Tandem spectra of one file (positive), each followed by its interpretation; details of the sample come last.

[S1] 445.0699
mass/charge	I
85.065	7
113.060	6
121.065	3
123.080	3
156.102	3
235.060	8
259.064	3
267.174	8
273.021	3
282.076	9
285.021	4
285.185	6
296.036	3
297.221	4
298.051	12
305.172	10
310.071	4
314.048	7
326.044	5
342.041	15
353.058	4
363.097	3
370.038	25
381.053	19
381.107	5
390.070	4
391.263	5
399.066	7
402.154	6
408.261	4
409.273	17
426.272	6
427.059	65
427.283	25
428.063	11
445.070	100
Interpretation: Ion formula probably C20H17N2O8S+. Estimated probability 0.81. Observed at 4.5 min.
Peaks: 85.065 = C5H9O+; 113.060 = C6H9O2+; 121.065 = C8H9O+; 123.080 = C8H11O+; 235.060 = C12H11O5+; 273.021 = C14H9O4S+; 282.076 = C16H12NO4+; 285.021 = C15H9O4S+; 310.071 = C17H12NO5+; 314.048 = C16H12NO4S+; 353.058 = C18H13N2O4S+; 363.097 = C20H15N2O5+; 370.038 = C18H12NO6S+; 381.053 = C19H13N2O5S+; 381.107 = C20H17N2O6+; 427.059 = C20H15N2O7S+; 445.070 = precursor

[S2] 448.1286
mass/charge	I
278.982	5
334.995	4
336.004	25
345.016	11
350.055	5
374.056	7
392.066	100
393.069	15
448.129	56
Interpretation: Reads as metal adduct ion. Estimated probability 0.50. Observed at 4.3 min.

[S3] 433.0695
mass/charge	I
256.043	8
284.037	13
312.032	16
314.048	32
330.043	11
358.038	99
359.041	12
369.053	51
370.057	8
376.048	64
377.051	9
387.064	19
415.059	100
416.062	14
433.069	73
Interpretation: Reads as iron adduct ion (FeC18H21N2O7+). Estimated probability 0.57. Observed at 4.6 min.

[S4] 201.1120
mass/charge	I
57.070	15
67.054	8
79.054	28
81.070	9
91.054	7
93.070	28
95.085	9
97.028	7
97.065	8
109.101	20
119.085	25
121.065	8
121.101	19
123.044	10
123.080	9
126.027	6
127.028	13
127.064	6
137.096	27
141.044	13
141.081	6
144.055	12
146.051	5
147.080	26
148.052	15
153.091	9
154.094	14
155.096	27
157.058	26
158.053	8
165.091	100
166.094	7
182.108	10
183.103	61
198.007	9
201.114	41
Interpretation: Ion C10H17O4+, likely [M+H]+ of C10H16O4; structure open. Estimated probability 0.89. Observed at 4.4 min.
Peaks: 57.070 = C4H9+; 67.054 = C5H7+; 79.054 = C6H7+; 81.070 = C6H9+; 91.054 = C7H7+; 93.070 = C7H9+; 95.085 = C7H11+; 97.028 = C5H5O2+; 97.065 = C6H9O+; 109.101 = C8H13+; 119.085 = C9H11+; 121.065 = C8H9O+; 123.044 = C7H7O2+; 123.080 = C8H11O+; 137.096 = C9H13O+; 147.080 = C10H11O+; 153.091 = C9H13O2+; 165.091 = C10H13O2+; 201.114 = precursor

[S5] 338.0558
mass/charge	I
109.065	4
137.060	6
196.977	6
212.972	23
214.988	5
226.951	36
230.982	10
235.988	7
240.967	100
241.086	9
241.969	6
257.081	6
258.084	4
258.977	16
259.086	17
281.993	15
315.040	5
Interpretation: Reads as inorganic or metal-containing ion. Estimated probability 0.80. Observed at 4.7 min.

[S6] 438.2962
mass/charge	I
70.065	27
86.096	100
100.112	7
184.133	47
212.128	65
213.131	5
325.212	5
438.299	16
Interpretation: Ion C23H40N3O5+, likely [M+H]+ of C23H39N3O5; structure open. Estimated probability 0.82. Observed at 4.4 min.
Peaks: 70.065 = C4H8N+; 86.096 = C5H12N+; 100.112 = C6H14N+; 184.133 = C10H18NO2+; 212.128 = C11H18NO3+; 325.212 = C17H29N2O4+; 438.299 = precursor

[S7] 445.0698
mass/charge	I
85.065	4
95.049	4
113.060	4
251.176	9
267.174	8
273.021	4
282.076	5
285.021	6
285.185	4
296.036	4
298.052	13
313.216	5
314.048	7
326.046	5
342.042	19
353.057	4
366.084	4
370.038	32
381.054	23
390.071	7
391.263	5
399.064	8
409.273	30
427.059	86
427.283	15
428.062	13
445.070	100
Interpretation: Ion formula probably C20H17N2O8S+. Estimated probability 0.81. Observed at 4.7 min.
Peaks: 85.065 = C5H9O+; 95.049 = C6H7O+; 113.060 = C6H9O2+; 273.021 = C14H9O4S+; 282.076 = C16H12NO4+; 285.021 = C15H9O4S+; 314.048 = C16H12NO4S+; 370.038 = C18H12NO6S+; 381.054 = C19H13N2O5S+; 399.064 = C19H15N2O6S+; 427.059 = C20H15N2O7S+; 445.070 = precursor

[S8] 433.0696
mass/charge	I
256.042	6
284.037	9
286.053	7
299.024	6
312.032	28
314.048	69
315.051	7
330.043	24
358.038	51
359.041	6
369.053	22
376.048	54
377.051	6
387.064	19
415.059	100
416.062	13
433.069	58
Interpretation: Reads as iron adduct ion (FeC18H21N2O7+). Estimated probability 0.57. Observed at 4.4 min.

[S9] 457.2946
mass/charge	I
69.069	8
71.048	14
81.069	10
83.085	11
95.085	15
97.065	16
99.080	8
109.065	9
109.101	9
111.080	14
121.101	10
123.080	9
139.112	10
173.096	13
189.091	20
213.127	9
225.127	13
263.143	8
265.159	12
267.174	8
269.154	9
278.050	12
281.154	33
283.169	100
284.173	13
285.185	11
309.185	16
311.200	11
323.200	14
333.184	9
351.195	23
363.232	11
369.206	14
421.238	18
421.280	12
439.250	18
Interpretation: Ion C28H41O5+, likely [M+H]+ of C28H40O5; structure open. Estimated probability 0.79. Observed at 4.3 min.
Peaks: 69.069 = C5H9+; 71.048 = C4H7O+; 81.069 = C6H9+; 83.085 = C6H11+; 95.085 = C7H11+; 97.065 = C6H9O+; 99.080 = C6H11O+; 109.065 = C7H9O+; 109.101 = C8H13+; 111.080 = C7H11O+; 123.080 = C8H11O+; 139.112 = C9H15O+; 173.096 = C12H13O+; 189.091 = C12H13O2+; 213.127 = C15H17O+; 225.127 = C16H17O+; 265.159 = C19H21O+; 267.174 = C19H23O+; 269.154 = C18H21O2+; 281.154 = C19H21O2+; 283.169 = C19H23O2+; 285.185 = C19H25O2+; 309.185 = C21H25O2+; 311.200 = C21H27O2+; 323.200 = C22H27O2+; 363.232 = C25H31O2+; 369.206 = C23H29O4+

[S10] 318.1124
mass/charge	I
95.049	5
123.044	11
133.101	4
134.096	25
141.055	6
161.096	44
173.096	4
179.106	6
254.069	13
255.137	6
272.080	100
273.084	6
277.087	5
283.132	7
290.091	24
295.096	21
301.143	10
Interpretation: Small ions: 141.055 C7H9O3+, 134.096 C9H12N+, 123.044 C7H7O2+, 95.049 C6H7O+. Observed at 4.4 min.

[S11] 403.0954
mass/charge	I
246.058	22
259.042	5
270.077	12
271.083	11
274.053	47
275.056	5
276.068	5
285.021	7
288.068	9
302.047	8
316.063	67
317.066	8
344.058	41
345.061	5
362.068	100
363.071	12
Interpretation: Reads as iron adduct ion (FeC18H23N2O5+). Estimated probability 0.60. Observed at 4.3 min.

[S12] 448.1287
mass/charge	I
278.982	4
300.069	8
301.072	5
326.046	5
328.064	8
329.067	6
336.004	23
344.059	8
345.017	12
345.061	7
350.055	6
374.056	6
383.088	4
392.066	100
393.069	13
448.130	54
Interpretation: Reads as metal adduct ion. Estimated probability 0.50. Observed at 4.7 min.

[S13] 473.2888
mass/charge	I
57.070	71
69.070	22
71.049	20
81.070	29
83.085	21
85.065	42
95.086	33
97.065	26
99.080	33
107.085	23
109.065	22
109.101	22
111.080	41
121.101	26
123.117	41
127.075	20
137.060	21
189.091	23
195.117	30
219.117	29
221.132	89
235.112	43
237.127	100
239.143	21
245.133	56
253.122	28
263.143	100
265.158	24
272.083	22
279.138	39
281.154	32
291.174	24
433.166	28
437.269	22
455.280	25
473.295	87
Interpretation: Precursor loses H2O to 455.280, 2 H2O to 437.269. Small ions: 127.075 C7H11O2+, 123.117 C9H15+, 111.080 C7H11O+, 109.101 C8H13+, 109.065 C7H9O+, 107.085 C8H11+, 99.080 C6H11O+, 97.065 C6H9O+, 95.086 C7H11+, 85.065 C5H9O+, 83.085 C6H11+, 81.070 C6H9+, 71.049 C4H7O+, 69.070 C5H9+, 57.070 C4H9+. Observed at 4.4 min.

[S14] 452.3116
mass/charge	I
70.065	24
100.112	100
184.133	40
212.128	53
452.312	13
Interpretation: Ion C24H42N3O5+, likely [M+H]+ of C24H41N3O5; structure open. Estimated probability 0.81. Observed at 4.6 min.
Peaks: 70.065 = C4H8N+; 100.112 = C6H14N+; 184.133 = C10H18NO2+; 212.128 = C11H18NO3+; 452.312 = precursor

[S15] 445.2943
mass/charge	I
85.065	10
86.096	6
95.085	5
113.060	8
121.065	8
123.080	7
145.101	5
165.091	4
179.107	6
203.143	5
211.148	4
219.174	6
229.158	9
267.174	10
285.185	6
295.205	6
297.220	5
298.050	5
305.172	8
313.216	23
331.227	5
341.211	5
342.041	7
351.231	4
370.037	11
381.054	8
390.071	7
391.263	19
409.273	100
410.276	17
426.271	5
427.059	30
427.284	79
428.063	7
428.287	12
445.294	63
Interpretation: Ion C27H41O5+, likely [M+H]+ of C27H40O5; structure open. Estimated probability 0.78. Observed at 4.6 min.
Peaks: 85.065 = C5H9O+; 95.085 = C7H11+; 113.060 = C6H9O2+; 121.065 = C8H9O+; 123.080 = C8H11O+; 145.101 = C11H13+; 165.091 = C10H13O2+; 179.107 = C11H15O2+; 203.143 = C14H19O+; 211.148 = C16H19+; 219.174 = C15H23O+; 229.158 = C16H21O+; 267.174 = C19H23O+; 285.185 = C19H25O2+; 295.205 = C21H27O+; 297.220 = C21H29O+; 313.216 = C21H29O2+; 331.227 = C21H31O3+; 341.211 = C22H29O3+; 351.231 = C24H31O2+; 391.263 = C27H35O2+; 409.273 = C27H37O3+; 427.284 = C27H39O4+; 445.294 = precursor

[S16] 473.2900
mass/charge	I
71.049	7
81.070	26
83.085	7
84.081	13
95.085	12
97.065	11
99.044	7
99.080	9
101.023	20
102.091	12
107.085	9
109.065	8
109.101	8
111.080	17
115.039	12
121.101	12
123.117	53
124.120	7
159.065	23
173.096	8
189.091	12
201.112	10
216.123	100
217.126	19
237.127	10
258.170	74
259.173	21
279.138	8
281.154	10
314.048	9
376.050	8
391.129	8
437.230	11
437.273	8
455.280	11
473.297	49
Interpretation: Precursor loses H2O to 455.280. Small ions: 159.065 C7H11O4+, 123.117 C9H15+, 115.039 C5H7O3+, 111.080 C7H11O+, 109.101 C8H13+, 109.065 C7H9O+, 107.085 C8H11+, 102.091 C5H12NO+, 101.023 C4H5O3+, 99.080 C6H11O+, 99.044 C5H7O2+, 97.065 C6H9O+, 95.085 C7H11+, 84.081 C5H10N+, 83.085 C6H11+, 81.070 C6H9+, 71.049 C4H7O+. Observed at 4.5 min.

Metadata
Organism: Alternaria
Instrument: Q Exactive
Material: fungal culture extract
Time: 3 weeks
Extract: ethyl acetate
Method: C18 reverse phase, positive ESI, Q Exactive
Data set: Chemical and Genetic Fungal Diversity
